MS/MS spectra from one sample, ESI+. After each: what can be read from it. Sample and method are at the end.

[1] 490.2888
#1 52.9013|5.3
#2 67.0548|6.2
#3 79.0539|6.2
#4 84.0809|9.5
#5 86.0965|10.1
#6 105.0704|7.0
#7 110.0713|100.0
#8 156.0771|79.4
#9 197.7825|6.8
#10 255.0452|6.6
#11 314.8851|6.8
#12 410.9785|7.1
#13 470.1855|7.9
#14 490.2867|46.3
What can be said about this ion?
Best ion formula, uncertain: C24H41N3NaO6+. This ion alone may not settle the call. RT 221 s.
Peak formulas, by exact mass: 490.2867 C24H41N3NaO6+ (precursor); 156.0771 C6H10N3O2+; 110.0713 C5H8N3+; 105.0704 C8H9+; 86.0965 C5H12N+; 84.0809 C5H10N+; 79.0539 C6H7+; 67.0548 C5H7+

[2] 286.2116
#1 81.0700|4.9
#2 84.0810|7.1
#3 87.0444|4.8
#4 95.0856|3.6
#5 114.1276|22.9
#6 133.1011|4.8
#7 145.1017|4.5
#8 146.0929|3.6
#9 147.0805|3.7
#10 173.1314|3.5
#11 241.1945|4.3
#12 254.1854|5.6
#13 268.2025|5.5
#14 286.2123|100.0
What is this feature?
Neutral losses: H2O to 268.2025, CH4O to 254.1854. Formula candidates: C14H28N3O3+ (85% of fragment height). The first would be C14H27N3O3 as [M+H]+. Under C14H28N3O3+: fragments: 268.2025 C14H26N3O2+, 254.1854 C13H24N3O2+, 147.0805 C10H11O+, 146.0929 C5H12N3O2+, 145.1017 C11H13+, 133.1011 C10H13+, 114.1276 C7H16N+, 95.0856 C7H11+, 87.0444 C4H7O2+, 84.0810 C5H10N+, 81.0700 C6H9+. RT 221 s.

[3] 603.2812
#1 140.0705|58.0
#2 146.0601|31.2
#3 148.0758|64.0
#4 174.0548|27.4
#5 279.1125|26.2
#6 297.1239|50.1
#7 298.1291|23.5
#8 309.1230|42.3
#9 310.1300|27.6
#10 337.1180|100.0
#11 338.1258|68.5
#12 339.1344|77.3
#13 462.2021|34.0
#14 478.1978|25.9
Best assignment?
Best ion formula, uncertain: C33H39N4O7+. This ion alone may not settle the call. RT 224 s.
Peak formulas, by exact mass: 478.1978 C26H28N3O6+; 462.2021 C26H28N3O5+; 339.1344 C19H19N2O4+; 338.1258 C19H18N2O4+•; 337.1180 C19H17N2O4+; 310.1300 C18H18N2O3+•; 309.1230 C18H17N2O3+; 297.1239 C17H17N2O3+; 279.1125 C17H15N2O2+; 174.0548 C10H8NO2+; 148.0758 C9H10NO+; 146.0601 C9H8NO+; 140.0705 C7H10NO2+

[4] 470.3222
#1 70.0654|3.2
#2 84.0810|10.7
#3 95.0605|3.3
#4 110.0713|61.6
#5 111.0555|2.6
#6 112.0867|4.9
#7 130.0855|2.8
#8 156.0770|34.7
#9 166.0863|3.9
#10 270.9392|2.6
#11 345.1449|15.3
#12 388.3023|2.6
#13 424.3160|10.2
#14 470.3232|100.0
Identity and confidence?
Neutral losses: CH2O2 to 424.3160. Formula candidates: C24H44N3O6+ (73% of fragment height). The first would be C24H43N3O6 as [M+H]+. Under C24H44N3O6+: peaks explained: 424.3160 C23H42N3O4+, 166.0863 C9H12NO2+, 156.0770 C6H10N3O2+, 130.0855 C6H12NO2+, 112.0867 C5H10N3+, 111.0555 C5H7N2O+, 110.0713 C5H8N3+, 95.0605 C5H7N2+, 84.0810 C5H10N+, 70.0654 C4H8N+. RT 202 s.

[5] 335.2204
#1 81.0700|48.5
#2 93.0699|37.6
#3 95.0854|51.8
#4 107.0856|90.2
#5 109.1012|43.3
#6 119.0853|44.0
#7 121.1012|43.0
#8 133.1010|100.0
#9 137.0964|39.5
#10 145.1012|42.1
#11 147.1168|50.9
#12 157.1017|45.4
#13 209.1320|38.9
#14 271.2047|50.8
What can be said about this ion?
Ion C20H31O4+, likely [M+H]+ of C20H30O4; structure open. RT 240 s.
Peak formulas, by exact mass: 271.2047 C19H27O+; 157.1017 C12H13+; 147.1168 C11H15+; 145.1012 C11H13+; 137.0964 C9H13O+; 133.1010 C10H13+; 121.1012 C9H13+; 119.0853 C9H11+; 109.1012 C8H13+; 107.0856 C8H11+; 95.0854 C7H11+; 93.0699 C7H9+; 81.0700 C6H9+
Structure candidates for C20H30O4 [M+H]+, most likely first: C=C1CC23C(O)C1CCC2C12CCCC(C)(C)C1C(O)C3(O)OC2 (6%); C=CC1(C)CC(O)C2(CCC3C(C)(C(=O)O)CCCC3(C)C2=O)C1 (5%); not listed (89%)

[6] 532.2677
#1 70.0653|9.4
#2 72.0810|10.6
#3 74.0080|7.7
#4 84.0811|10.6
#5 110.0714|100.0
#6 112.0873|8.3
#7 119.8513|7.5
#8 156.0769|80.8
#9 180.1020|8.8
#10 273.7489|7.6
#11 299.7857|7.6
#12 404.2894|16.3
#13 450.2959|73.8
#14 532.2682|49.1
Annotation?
Low-mass fragments fit 156.0769 C6H10N3O2+, 110.0714 C5H8N3+, 84.0811 C5H10N+, 72.0810 C4H10N+, 70.0653 C4H8N+. Formula candidates: C24H42N3O8S+ (74% of fragment height). RT 202 s.

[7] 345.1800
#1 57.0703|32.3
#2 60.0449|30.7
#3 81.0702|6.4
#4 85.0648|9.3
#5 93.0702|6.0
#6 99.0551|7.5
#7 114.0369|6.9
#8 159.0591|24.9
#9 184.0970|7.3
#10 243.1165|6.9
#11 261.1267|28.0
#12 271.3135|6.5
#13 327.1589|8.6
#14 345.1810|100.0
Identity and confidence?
Best ion formula, uncertain: C19H25N2O4+. RT 226 s.
Peak formulas, by exact mass: 345.1810 C19H25N2O4+ (precursor); 184.0970 C9H14NO3+; 99.0551 C4H7N2O+; 93.0702 C7H9+; 85.0648 C5H9O+; 81.0702 C6H9+; 60.0449 C2H6NO+; 57.0703 C4H9+

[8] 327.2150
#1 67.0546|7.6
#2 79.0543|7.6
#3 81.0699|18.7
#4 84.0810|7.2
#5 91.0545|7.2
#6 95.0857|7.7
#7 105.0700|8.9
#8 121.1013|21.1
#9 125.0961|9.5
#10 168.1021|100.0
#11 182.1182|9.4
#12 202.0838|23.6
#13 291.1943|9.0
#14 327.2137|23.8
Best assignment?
Low-mass fragments fit 125.0961 C8H13O+, 121.1013 C9H13+, 105.0700 C8H9+, 95.0857 C7H11+, 91.0545 C7H7+, 84.0810 C5H10N+, 81.0699 C6H9+, 79.0543 C6H7+, 67.0546 C5H7+. RT 218 s.

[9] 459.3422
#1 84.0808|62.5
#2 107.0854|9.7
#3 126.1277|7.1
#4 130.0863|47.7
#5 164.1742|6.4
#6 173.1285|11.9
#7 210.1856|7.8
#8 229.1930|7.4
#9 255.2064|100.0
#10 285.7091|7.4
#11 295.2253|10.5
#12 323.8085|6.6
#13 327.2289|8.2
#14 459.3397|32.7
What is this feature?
Ion C24H47N2O6+, likely [M+H]+ of C24H46N2O6; structure open. RT 222 s.
Peak formulas, by exact mass: 459.3397 C24H47N2O6+ (precursor); 327.2289 C17H31N2O4+; 255.2064 C14H27N2O2+; 210.1856 C13H24NO+; 173.1285 C8H17N2O2+; 130.0863 C6H12NO2+; 126.1277 C8H16N+; 107.0854 C8H11+; 84.0808 C5H10N+

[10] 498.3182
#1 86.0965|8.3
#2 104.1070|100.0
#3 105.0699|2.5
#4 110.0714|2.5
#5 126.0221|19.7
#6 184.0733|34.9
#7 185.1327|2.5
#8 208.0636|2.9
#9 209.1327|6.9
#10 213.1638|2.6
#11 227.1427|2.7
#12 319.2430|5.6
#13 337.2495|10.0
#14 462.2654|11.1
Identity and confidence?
Low-mass fragments fit 104.1070 C5H14NO+, 86.0965 C5H12N+. RT 214 s.

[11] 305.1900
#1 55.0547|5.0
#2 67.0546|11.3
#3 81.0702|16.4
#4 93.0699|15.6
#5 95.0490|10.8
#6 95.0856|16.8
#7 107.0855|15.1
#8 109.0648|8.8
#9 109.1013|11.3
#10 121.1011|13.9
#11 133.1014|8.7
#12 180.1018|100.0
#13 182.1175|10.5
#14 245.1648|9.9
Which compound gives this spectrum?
Low-mass fragments fit 133.1014 C10H13+, 121.1011 C9H13+, 109.1013 C8H13+, 109.0648 C7H9O+, 107.0855 C8H11+, 95.0856 C7H11+, 95.0490 C6H7O+, 93.0699 C7H9+, 81.0702 C6H9+, 67.0546 C5H7+, 55.0547 C4H7+. RT 236 s.

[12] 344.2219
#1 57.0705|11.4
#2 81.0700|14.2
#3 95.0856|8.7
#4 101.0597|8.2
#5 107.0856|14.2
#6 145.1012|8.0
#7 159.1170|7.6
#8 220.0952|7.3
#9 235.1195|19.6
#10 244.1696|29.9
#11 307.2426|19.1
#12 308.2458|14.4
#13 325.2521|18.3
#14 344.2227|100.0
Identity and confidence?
Best ion formula, uncertain: C21H30NO3+. RT 240 s.
Peak formulas, by exact mass: 344.2227 C21H30NO3+ (precursor); 244.1696 C16H22NO+; 235.1195 C13H17NO3+•; 159.1170 C12H15+; 145.1012 C11H13+; 107.0856 C8H11+; 101.0597 C5H9O2+; 95.0856 C7H11+; 81.0700 C6H9+; 57.0705 C4H9+
Structure candidates for C21H29NO3 [M+H]+, most likely first: CC12CCC3C(CCC45OC4(C)C(=O)C(C#N)CC35C)C1CCC2O (10%); CC1CC2C3CCC(O)C3(C)CCC2C2(C)CC(C#N)C(=O)C3OC132 (7%); CC1(O)CCC2C3CCC45OC4C(=O)C(C#N)CC5(C)C3CCC21C (5%); not listed (78%)

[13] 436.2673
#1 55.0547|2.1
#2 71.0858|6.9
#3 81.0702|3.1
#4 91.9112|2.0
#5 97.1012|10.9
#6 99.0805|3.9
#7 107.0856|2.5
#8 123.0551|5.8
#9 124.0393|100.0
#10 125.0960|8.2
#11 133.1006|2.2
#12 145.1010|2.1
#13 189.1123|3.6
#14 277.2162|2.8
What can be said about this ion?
Low-mass fragments fit 125.0960 C8H13O+, 124.0393 C6H6NO2+, 123.0551 C6H7N2O+, 97.1012 C7H13+, 71.0858 C5H11+. Formula candidates: C24H38NO6+ (79% of fragment height). RT 235 s.

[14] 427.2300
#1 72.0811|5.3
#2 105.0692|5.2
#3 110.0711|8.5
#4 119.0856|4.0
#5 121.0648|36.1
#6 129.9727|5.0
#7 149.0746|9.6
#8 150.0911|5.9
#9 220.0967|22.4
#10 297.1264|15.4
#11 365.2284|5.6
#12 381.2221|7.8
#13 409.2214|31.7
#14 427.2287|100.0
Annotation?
Low-mass fragments fit 150.0911 C9H12NO+, 121.0648 C8H9O+, 119.0856 C9H11+, 110.0711 C5H8N3+, 105.0692 C8H9+, 72.0811 C4H10N+. RT 212 s.

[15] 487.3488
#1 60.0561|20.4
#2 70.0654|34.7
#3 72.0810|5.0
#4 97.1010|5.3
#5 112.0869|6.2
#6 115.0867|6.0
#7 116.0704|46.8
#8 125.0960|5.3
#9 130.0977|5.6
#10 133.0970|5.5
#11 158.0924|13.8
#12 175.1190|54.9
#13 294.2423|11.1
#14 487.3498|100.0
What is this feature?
Low-mass fragments fit 158.0924 C6H12N3O2+, 133.0970 C5H13N2O2+, 130.0977 C5H12N3O+, 125.0960 C8H13O+, 116.0704 C5H10NO2+, 115.0867 C5H11N2O+, 112.0869 C5H10N3+, 97.1010 C7H13+, 72.0810 C4H10N+, 70.0654 C4H8N+. Formula candidates: C24H47N4O6+ (94% of fragment height). RT 211 s.

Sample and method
Sample origin: Mus musculus
Mass spectrometer: Q Exactive
Social defeat: SHC
Setting: chronic disruption of rhythms
Method: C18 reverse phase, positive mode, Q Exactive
Treatment: vehicle (borate-buffered saline)
Strain: C57BL/6N
Material: feces
Time: day 48
Latitude and longitude as deposited: 40.10 N, 107.25 W
Study: ONR Primary - Stool
